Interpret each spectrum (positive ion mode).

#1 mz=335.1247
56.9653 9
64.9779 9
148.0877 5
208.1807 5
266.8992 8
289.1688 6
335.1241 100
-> Ion formula C19H20NaO4+; adduct and structure open. This ion alone may not settle the call. RT 4938 s.

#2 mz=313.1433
56.9654 3
57.0704 10 C4H9+
64.9779 5
67.0546 3
69.0704 3
71.0859 5 C5H11+
79.0546 3
81.0703 4 C6H9+
84.9599 25
91.0545 100 C7H7+
95.0857 4 C7H11+
103.9840 3
108.0123 3
128.1347 3
149.0232 36 C8H5O3+
174.8998 15
192.9105 14
230.1394 3
230.8896 4
248.9001 19
254.1400 3
271.1661 3
-> Likely Benzyl butyl phthalate, CCCCOC(=O)c1ccccc1C(=O)OCc1ccccc1 or a close isomer (C19H20O4, [M+H]+). Class: Benzene and substituted derivatives. RT 4940 s.
Ranked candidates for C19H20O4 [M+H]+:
  Benzyl butyl phthalate, CCCCOC(=O)c1ccccc1C(=O)OCc1ccccc1 (43%)
  none of these (57%)

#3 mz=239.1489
55.0549 8 C4H7+
56.9655 55
57.0706 30 C4H9+
67.0548 23 C5H7+
69.0704 14 C5H9+
71.0860 17 C5H11+
72.9377 19
81.0703 17 C6H9+
84.9600 18
89.0602 100 C4H9O2+
95.0859 21 C7H11+
113.9640 24
128.9633 13
131.0014 8
133.0858 46 C6H13O3+
153.9945 8
174.9010 19
174.9913 38
192.9109 40
193.0015 8
215.9276 15
216.0322 8
-> [M+H]+ of C10H22O6; best candidate, uncertain: pentaethylene glycol, OCCOCCOCCOCCOCCO. RT 4944 s.
Ranked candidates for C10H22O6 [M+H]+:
  pentaethylene glycol, OCCOCCOCCOCCOCCO (61%)
  none of these (39%)

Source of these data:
Instrument: Q Exactive Plus
Run details: run type: blank; method: C8 reverse phase, positive mode ddMS2, Q Exactive Plus
Study: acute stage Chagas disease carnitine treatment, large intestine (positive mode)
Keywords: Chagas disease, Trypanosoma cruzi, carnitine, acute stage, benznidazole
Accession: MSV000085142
